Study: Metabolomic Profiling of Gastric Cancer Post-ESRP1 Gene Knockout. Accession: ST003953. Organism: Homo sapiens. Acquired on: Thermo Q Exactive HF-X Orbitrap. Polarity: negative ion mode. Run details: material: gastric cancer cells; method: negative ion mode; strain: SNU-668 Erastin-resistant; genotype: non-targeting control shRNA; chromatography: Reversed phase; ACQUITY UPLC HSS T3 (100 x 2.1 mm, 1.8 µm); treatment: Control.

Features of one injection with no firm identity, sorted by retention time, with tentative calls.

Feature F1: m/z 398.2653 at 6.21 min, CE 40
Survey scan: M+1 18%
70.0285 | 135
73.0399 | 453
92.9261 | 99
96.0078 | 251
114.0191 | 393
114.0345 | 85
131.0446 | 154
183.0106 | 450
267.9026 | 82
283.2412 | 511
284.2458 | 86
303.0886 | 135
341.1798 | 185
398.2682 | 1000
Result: Unknown.

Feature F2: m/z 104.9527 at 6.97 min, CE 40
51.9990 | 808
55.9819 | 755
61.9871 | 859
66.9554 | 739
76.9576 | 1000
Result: Likely inorganic or metal-containing ion.

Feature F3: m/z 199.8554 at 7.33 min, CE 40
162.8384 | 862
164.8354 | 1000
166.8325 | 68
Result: Likely inorganic or metal-containing ion. The spectrum may be mixed.

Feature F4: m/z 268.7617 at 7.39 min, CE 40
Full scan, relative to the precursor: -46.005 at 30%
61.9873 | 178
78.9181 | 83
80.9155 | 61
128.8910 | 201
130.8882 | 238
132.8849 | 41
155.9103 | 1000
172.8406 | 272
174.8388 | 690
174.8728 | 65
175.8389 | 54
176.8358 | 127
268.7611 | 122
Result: Likely inorganic or metal-containing ion.

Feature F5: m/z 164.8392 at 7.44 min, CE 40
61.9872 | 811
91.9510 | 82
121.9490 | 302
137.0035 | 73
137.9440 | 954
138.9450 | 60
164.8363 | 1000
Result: Likely inorganic or metal-containing ion. The spectrum may be mixed.

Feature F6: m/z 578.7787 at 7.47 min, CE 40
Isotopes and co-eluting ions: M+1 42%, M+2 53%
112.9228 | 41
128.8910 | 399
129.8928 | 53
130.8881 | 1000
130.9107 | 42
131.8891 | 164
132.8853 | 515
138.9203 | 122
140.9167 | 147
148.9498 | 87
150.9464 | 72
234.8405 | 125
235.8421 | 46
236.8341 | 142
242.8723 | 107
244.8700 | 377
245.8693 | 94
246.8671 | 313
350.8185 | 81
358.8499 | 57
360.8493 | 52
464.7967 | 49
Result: Likely inorganic or metal-containing ion.

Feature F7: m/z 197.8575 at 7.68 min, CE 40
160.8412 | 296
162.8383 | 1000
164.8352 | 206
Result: Likely inorganic or metal-containing ion. The spectrum may be mixed.

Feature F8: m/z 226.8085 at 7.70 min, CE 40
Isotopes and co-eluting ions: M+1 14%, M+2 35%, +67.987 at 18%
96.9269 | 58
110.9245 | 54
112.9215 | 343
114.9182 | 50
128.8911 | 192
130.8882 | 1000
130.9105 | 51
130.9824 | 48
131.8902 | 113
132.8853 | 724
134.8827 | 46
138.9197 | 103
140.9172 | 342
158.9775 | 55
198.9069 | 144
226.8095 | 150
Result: Likely inorganic or metal-containing ion.
